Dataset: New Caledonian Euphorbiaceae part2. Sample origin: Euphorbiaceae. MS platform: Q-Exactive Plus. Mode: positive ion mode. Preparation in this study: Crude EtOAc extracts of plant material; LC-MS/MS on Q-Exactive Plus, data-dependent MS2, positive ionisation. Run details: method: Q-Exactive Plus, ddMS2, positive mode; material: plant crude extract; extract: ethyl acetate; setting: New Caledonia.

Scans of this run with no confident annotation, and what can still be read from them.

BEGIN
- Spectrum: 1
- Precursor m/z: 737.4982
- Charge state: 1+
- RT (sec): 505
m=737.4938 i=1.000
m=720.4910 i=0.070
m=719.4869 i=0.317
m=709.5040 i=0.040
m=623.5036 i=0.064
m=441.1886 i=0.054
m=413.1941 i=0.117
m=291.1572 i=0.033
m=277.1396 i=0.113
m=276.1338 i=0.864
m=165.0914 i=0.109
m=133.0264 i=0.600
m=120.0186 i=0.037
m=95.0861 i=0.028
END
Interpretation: No confident formula. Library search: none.

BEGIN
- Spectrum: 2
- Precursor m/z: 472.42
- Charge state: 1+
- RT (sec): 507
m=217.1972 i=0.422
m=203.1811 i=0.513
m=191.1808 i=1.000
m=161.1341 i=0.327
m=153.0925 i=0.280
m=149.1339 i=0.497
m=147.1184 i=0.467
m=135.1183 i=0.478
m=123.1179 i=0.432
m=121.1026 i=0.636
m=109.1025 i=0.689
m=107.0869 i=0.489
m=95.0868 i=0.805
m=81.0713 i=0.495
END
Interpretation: Small ions: 153.0925 C9H13O2+, 109.1025 C8H13+, 107.0869 C8H11+, 95.0868 C7H11+. No confident formula. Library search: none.

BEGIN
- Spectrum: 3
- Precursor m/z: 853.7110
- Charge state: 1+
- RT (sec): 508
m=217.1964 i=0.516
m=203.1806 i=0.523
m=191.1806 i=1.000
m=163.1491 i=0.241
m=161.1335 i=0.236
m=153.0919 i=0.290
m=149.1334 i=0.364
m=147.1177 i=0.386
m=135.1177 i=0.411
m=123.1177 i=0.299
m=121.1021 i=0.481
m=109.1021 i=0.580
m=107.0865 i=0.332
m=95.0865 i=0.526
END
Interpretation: Small ions: 163.1491 C12H19+, 109.1021 C8H13+, 107.0865 C8H11+, 95.0865 C7H11+. No confident formula. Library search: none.

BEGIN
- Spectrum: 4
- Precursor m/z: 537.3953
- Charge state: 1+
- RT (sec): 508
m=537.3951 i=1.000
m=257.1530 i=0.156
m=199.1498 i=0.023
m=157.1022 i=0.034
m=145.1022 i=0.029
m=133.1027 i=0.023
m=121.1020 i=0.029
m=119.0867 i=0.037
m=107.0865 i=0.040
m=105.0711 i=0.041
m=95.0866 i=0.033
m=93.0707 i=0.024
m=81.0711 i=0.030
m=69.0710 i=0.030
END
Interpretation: Small ions: 157.1022 C12H13+, 119.0867 C9H11+, 107.0865 C8H11+, 105.0711 C8H9+, 95.0866 C7H11+, 93.0707 C7H9+, 81.0711 C6H9+, 69.0710 C5H9+. No confident formula. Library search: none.

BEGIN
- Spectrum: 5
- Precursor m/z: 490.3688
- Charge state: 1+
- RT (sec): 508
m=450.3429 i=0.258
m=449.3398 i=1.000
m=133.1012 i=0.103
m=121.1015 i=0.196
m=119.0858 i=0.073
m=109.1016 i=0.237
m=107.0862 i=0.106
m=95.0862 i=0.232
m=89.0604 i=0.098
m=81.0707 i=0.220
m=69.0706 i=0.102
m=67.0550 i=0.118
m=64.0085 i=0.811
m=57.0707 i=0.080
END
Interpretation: Small ions: 119.0858 C9H11+, 109.1016 C8H13+, 107.0862 C8H11+, 95.0862 C7H11+, 89.0604 C4H9O2+, 81.0707 C6H9+, 69.0706 C5H9+, 67.0550 C5H7+, 57.0707 C4H9+. No confident formula. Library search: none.

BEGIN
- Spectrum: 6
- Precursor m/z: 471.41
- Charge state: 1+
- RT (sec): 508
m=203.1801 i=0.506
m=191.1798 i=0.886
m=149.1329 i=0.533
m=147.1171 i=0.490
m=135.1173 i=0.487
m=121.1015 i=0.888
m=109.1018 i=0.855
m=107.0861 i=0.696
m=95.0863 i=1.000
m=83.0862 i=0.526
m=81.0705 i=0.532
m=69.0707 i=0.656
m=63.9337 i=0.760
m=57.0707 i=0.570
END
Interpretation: Small ions: 109.1018 C8H13+, 107.0861 C8H11+, 95.0863 C7H11+, 83.0862 C6H11+, 81.0705 C6H9+, 69.0707 C5H9+, 57.0707 C4H9+. No confident formula. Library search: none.

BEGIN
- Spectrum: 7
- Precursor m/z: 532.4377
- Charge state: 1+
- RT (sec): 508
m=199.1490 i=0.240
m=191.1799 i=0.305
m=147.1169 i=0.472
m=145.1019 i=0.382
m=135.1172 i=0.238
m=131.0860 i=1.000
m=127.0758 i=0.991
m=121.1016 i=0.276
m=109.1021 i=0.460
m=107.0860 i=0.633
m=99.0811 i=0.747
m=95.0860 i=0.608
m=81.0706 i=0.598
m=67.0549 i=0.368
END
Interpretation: Small ions: 131.0860 C10H11+, 109.1021 C8H13+, 107.0860 C8H11+, 95.0860 C7H11+, 81.0706 C6H9+, 67.0549 C5H7+. No confident formula. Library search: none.

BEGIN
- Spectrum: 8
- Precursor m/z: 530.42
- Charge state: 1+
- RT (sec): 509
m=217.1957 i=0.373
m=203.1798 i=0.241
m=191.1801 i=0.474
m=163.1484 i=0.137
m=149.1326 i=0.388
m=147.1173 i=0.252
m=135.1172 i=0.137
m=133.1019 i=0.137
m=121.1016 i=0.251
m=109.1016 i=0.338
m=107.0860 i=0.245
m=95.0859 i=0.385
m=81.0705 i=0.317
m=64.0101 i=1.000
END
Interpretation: Small ions: 163.1484 C12H19+, 109.1016 C8H13+, 107.0860 C8H11+, 95.0859 C7H11+, 81.0705 C6H9+. No confident formula. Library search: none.

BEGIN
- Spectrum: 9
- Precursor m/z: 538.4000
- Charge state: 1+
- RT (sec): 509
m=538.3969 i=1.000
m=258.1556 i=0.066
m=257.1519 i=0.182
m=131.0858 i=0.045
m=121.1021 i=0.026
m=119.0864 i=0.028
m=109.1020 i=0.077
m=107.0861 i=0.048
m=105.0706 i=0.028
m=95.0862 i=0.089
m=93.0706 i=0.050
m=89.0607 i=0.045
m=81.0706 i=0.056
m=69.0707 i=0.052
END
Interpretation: Small ions: 131.0858 C10H11+, 119.0864 C9H11+, 109.1020 C8H13+, 107.0861 C8H11+, 105.0706 C8H9+, 95.0862 C7H11+, 93.0706 C7H9+, 89.0607 C4H9O2+, 81.0706 C6H9+, 69.0707 C5H9+. No confident formula. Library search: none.

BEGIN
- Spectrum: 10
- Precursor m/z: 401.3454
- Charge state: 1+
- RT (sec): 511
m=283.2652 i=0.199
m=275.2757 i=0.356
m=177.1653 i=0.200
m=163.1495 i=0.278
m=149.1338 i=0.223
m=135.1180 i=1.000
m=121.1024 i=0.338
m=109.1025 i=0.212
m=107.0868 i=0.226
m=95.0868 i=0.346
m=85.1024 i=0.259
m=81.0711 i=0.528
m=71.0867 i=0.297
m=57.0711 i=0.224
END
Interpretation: Small ions: 163.1495 C12H19+, 109.1025 C8H13+, 107.0868 C8H11+, 95.0868 C7H11+, 85.1024 C6H13+, 81.0711 C6H9+, 71.0867 C5H11+, 57.0711 C4H9+. No confident formula. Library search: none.

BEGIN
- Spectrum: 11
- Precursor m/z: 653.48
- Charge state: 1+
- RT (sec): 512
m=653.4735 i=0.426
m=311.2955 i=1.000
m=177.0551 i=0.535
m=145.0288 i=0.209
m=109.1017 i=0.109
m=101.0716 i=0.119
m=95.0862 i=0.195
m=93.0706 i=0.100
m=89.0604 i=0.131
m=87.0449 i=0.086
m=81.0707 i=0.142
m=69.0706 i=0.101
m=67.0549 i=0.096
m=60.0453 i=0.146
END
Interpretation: Small ions: 109.1017 C8H13+, 101.0716 C4H9N2O+, 95.0862 C7H11+, 93.0706 C7H9+, 89.0604 C4H9O2+, 87.0449 C4H7O2+, 81.0707 C6H9+, 69.0706 C5H9+, 67.0549 C5H7+, 60.0453 C2H6NO+. No confident formula. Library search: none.

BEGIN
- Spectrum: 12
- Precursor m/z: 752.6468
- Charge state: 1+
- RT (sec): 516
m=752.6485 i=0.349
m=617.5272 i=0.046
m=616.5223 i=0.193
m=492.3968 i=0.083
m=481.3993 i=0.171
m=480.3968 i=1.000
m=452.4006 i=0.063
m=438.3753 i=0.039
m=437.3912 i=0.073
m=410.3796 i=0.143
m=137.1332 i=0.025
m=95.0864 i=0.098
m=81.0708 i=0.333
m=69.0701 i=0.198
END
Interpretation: Small ions: 95.0864 C7H11+, 81.0708 C6H9+, 69.0701 C5H9+. No confident formula. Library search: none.

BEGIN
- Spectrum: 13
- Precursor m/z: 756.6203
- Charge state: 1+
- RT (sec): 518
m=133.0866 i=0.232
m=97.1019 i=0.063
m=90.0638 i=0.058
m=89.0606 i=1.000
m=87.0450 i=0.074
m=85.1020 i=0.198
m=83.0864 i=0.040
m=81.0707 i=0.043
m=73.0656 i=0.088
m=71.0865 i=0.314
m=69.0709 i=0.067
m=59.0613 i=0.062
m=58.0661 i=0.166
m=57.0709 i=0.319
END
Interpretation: Small ions: 97.1019 C7H13+, 89.0606 C4H9O2+, 87.0450 C4H7O2+, 85.1020 C6H13+, 73.0656 C4H9O+, 71.0865 C5H11+, 69.0709 C5H9+, 59.0613 C2H7N2+, 58.0661 C3H8N+, 57.0709 C4H9+. No confident formula. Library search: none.

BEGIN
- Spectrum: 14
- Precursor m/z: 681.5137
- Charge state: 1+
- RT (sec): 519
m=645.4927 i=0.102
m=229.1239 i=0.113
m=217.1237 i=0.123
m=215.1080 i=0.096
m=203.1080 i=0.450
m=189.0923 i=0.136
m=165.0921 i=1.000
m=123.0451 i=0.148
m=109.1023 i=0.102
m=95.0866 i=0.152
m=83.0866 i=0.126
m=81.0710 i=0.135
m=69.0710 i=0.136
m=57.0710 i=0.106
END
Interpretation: Small ions: 123.0451 C7H7O2+, 109.1023 C8H13+, 95.0866 C7H11+, 83.0866 C6H11+, 81.0710 C6H9+, 69.0710 C5H9+, 57.0710 C4H9+. No confident formula. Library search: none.

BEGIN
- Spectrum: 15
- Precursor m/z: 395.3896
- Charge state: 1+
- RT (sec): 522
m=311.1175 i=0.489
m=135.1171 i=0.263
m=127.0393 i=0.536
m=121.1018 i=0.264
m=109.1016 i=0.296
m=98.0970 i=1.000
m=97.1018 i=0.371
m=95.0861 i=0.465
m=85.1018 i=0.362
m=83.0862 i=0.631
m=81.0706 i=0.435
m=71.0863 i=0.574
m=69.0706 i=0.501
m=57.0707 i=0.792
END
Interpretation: Small ions: 109.1016 C8H13+, 98.0970 C6H12N+, 97.1018 C7H13+, 95.0861 C7H11+, 85.1018 C6H13+, 83.0862 C6H11+, 81.0706 C6H9+, 71.0863 C5H11+, 69.0706 C5H9+, 57.0707 C4H9+. No confident formula. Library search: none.

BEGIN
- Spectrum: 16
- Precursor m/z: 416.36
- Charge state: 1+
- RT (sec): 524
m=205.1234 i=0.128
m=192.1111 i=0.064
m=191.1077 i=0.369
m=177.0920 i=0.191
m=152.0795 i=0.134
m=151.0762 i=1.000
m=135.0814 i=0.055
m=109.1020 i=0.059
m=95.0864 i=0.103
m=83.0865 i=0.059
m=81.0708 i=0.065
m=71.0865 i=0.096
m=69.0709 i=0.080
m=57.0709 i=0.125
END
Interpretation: Small ions: 135.0814 C9H11O+, 109.1020 C8H13+, 95.0864 C7H11+, 83.0865 C6H11+, 81.0708 C6H9+, 71.0865 C5H11+, 69.0709 C5H9+, 57.0709 C4H9+. No confident formula. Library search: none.

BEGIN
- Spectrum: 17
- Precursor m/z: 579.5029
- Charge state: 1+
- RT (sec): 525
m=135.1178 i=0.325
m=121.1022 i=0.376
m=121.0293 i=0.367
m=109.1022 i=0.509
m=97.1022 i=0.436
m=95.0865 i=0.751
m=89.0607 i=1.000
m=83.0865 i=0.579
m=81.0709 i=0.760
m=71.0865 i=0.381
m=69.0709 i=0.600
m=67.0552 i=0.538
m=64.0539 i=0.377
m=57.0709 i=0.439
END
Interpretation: Small ions: 109.1022 C8H13+, 97.1022 C7H13+, 95.0865 C7H11+, 89.0607 C4H9O2+, 83.0865 C6H11+, 81.0709 C6H9+, 71.0865 C5H11+, 69.0709 C5H9+, 67.0552 C5H7+, 57.0709 C4H9+. No confident formula. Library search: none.

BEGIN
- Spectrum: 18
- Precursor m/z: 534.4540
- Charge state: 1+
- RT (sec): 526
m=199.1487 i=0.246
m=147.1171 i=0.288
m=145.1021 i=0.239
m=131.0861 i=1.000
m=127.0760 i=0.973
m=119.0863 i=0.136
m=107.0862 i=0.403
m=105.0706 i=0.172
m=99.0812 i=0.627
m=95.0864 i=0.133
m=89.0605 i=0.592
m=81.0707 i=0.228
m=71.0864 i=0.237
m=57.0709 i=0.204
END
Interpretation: Small ions: 131.0861 C10H11+, 119.0863 C9H11+, 107.0862 C8H11+, 105.0706 C8H9+, 99.0812 C6H11O+, 95.0864 C7H11+, 89.0605 C4H9O2+, 81.0707 C6H9+, 71.0864 C5H11+, 57.0709 C4H9+. No confident formula. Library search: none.

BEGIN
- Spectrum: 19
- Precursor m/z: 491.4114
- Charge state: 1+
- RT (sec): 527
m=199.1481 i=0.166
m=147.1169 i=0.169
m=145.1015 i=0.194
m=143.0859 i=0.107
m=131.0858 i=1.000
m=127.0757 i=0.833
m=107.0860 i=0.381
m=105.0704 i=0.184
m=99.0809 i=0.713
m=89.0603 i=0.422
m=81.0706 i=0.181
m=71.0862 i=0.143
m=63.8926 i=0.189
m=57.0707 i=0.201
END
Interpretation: Small ions: 143.0859 C11H11+, 131.0858 C10H11+, 107.0860 C8H11+, 105.0704 C8H9+, 89.0603 C4H9O2+, 81.0706 C6H9+, 71.0862 C5H11+, 57.0707 C4H9+. No confident formula. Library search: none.

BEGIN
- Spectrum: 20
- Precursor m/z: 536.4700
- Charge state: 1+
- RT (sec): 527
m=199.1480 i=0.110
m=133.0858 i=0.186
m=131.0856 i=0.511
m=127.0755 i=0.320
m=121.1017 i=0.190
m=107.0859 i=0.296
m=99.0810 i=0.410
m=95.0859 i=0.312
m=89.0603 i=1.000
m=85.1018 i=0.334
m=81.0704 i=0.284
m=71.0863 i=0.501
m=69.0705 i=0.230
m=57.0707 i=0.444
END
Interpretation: Small ions: 131.0856 C10H11+, 107.0859 C8H11+, 95.0859 C7H11+, 89.0603 C4H9O2+, 85.1018 C6H13+, 81.0704 C6H9+, 71.0863 C5H11+, 69.0705 C5H9+, 57.0707 C4H9+. No confident formula. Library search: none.

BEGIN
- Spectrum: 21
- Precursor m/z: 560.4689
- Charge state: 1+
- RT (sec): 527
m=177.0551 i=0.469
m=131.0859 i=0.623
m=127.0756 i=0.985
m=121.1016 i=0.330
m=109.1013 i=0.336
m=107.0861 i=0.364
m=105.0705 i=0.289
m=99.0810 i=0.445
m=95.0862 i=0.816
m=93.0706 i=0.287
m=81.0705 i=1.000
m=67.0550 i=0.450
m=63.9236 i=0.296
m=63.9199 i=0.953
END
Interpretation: Small ions: 131.0859 C10H11+, 109.1013 C8H13+, 107.0861 C8H11+, 105.0705 C8H9+, 95.0862 C7H11+, 93.0706 C7H9+, 81.0705 C6H9+, 67.0550 C5H7+. No confident formula. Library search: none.

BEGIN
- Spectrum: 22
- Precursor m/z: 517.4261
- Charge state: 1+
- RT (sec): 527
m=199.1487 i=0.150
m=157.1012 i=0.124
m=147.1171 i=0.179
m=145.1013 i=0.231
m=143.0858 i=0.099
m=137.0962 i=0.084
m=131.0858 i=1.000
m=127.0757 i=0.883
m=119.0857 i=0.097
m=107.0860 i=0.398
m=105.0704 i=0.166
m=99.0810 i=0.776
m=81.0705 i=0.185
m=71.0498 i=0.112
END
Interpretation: Small ions: 157.1012 C12H13+, 143.0858 C11H11+, 131.0858 C10H11+, 119.0857 C9H11+, 107.0860 C8H11+, 105.0704 C8H9+, 81.0705 C6H9+, 71.0498 C4H7O+. No confident formula. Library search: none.

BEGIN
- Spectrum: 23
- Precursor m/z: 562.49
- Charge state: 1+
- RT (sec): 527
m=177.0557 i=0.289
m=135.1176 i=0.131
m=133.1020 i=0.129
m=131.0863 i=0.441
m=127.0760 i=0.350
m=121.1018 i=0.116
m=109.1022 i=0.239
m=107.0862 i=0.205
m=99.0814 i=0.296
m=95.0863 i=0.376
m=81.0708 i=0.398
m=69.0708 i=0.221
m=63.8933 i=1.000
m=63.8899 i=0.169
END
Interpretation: Small ions: 131.0863 C10H11+, 109.1022 C8H13+, 107.0862 C8H11+, 99.0814 C6H11O+, 95.0863 C7H11+, 81.0708 C6H9+, 69.0708 C5H9+. No confident formula. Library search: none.

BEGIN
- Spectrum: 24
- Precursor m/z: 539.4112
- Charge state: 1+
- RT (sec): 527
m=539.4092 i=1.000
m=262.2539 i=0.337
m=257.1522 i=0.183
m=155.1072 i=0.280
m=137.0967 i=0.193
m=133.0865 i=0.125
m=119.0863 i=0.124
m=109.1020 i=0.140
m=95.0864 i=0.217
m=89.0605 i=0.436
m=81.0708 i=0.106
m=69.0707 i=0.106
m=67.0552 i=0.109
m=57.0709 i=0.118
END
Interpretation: Small ions: 119.0863 C9H11+, 109.1020 C8H13+, 95.0864 C7H11+, 89.0605 C4H9O2+, 81.0708 C6H9+, 69.0707 C5H9+, 67.0552 C5H7+, 57.0709 C4H9+. No confident formula. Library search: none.

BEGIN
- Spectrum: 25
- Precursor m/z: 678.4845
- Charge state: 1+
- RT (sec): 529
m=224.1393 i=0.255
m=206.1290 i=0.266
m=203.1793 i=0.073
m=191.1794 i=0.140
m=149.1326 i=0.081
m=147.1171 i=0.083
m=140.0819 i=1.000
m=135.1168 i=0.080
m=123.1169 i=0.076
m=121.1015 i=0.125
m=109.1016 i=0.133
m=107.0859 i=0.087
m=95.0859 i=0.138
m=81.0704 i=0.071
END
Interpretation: Small ions: 109.1016 C8H13+, 107.0859 C8H11+, 95.0859 C7H11+, 81.0704 C6H9+. No confident formula. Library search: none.

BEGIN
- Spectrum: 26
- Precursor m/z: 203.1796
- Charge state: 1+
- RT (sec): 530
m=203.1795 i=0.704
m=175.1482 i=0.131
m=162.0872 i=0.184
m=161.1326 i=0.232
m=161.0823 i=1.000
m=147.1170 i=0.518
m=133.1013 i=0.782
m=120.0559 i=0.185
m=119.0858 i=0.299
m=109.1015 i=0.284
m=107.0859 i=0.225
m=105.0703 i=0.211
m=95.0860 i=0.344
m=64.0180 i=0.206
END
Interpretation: Small ions: 119.0858 C9H11+, 109.1015 C8H13+, 107.0859 C8H11+, 105.0703 C8H9+, 95.0860 C7H11+. No confident formula. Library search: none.

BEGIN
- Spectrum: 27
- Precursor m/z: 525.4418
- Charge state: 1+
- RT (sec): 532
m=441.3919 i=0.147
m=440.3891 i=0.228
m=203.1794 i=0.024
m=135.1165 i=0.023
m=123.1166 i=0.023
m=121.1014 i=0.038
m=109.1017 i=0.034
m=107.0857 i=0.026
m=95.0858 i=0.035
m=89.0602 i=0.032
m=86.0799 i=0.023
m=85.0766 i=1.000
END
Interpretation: Small ions: 85.0766 C4H9N2+. No confident formula. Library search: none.

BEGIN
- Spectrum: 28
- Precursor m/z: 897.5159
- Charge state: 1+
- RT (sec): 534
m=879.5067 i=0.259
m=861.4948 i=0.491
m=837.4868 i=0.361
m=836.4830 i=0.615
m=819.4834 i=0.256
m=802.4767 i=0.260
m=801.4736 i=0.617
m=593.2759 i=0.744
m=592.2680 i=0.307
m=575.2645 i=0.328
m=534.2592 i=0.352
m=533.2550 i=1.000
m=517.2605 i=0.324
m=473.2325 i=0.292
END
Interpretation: No confident formula. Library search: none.

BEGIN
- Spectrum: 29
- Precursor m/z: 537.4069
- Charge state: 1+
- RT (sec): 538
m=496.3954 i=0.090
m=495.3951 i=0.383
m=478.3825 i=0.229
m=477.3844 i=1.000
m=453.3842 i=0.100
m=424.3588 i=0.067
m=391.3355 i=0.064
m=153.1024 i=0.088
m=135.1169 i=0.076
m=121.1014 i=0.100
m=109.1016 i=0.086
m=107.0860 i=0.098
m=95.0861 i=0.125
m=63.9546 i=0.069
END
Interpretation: Small ions: 109.1016 C8H13+, 107.0860 C8H11+, 95.0861 C7H11+. No confident formula. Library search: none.
